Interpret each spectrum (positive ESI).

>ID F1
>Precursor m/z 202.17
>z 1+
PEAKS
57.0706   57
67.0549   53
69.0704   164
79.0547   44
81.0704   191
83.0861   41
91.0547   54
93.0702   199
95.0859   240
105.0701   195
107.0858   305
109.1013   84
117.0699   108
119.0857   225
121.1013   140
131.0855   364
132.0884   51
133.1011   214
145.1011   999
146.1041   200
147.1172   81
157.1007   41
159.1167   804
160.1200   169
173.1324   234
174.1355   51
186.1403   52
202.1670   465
By mass alone: 173.1324 C13H17+, 131.0855 C10H11+. No confident formula. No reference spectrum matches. Retention 311 s.

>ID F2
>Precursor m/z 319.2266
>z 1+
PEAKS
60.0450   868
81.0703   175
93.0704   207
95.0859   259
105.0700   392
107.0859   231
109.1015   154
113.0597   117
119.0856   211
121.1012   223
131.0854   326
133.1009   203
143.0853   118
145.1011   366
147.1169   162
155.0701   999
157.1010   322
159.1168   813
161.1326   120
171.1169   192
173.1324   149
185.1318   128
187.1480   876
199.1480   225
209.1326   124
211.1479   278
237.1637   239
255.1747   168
By mass alone: 157.1010 C12H13+, 155.0701 C8H11O3+, 131.0854 C10H11+, 119.0856 C9H11+, 107.0859 C8H11+, 105.0700 C8H9+, 95.0859 C7H11+, 93.0704 C7H9+. No confident formula. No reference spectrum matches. Retention 311 s.

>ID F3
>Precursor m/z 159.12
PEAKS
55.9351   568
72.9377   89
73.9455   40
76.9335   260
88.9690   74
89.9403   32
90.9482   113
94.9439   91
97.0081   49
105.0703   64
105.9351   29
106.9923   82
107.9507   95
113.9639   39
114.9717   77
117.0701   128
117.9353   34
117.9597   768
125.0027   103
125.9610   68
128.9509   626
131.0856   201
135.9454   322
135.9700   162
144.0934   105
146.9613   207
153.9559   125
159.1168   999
No confident formula. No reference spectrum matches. Retention 311 s.

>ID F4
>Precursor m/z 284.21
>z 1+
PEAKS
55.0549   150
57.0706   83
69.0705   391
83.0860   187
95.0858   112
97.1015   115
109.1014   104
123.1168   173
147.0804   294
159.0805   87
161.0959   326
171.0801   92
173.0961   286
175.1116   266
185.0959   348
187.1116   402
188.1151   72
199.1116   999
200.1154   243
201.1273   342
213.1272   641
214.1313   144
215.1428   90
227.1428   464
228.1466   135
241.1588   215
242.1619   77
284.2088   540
By mass alone: 123.1168 C9H15+, 109.1014 C8H13+, 97.1015 C7H13+, 95.0858 C7H11+, 83.0860 C6H11+, 69.0705 C5H9+. No confident formula. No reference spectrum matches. Retention 312 s.

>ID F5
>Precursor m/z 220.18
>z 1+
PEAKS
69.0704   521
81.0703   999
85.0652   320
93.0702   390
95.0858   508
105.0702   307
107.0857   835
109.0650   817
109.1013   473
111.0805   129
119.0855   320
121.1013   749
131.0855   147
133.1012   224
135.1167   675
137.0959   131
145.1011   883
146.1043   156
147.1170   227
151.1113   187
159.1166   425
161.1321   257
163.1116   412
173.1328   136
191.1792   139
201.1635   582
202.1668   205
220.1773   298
By mass alone: 135.1167 C10H15+, 119.0855 C9H11+, 109.1013 C8H13+, 107.0857 C8H11+, 95.0858 C7H11+, 93.0702 C7H9+, 81.0703 C6H9+, 69.0704 C5H9+. No confident formula. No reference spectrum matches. Retention 313 s.

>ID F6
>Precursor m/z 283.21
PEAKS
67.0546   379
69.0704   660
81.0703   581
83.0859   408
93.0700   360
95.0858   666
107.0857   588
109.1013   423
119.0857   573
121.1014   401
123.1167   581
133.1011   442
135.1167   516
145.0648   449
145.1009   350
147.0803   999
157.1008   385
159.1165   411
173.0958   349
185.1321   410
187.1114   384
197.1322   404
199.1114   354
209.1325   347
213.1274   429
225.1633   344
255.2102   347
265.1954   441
By mass alone: 135.1167 C10H15+, 123.1167 C9H15+, 109.1013 C8H13+, 107.0857 C8H11+, 95.0858 C7H11+, 83.0859 C6H11+, 81.0703 C6H9+, 69.0704 C5H9+. No confident formula. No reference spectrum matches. Retention 319 s.

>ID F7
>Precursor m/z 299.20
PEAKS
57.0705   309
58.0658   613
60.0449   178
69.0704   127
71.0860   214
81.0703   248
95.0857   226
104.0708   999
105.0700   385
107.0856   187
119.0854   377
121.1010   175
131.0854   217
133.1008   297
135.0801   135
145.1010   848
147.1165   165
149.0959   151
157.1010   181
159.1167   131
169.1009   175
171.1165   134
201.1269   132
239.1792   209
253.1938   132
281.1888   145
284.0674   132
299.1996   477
By mass alone: 131.0854 C10H11+, 119.0854 C9H11+, 105.0700 C8H9+, 95.0857 C7H11+, 81.0703 C6H9+, 71.0860 C5H11+, 58.0658 C3H8N+, 57.0705 C4H9+. No confident formula. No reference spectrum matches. Retention 319 s.

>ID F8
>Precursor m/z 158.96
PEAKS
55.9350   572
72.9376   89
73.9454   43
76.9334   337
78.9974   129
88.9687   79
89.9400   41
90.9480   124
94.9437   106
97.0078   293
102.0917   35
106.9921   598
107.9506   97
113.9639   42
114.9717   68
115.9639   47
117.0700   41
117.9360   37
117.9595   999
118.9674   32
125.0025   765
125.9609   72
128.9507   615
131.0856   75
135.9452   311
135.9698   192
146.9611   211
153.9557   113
Likely calcium adduct ion: CaC4H2NO2Na+. (p = 0.69). Retention 321 s.

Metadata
Organism: Euphorbiaceae
MS platform: Q-Exactive Plus
Preparation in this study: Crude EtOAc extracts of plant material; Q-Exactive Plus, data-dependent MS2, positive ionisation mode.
Extract: ethyl acetate
Material: plant crude extract
Setting: New Caledonia
Method: Q-Exactive Plus, ddMS2, positive mode
Data set: New Caledonian Euphorbiaceae part1
Repository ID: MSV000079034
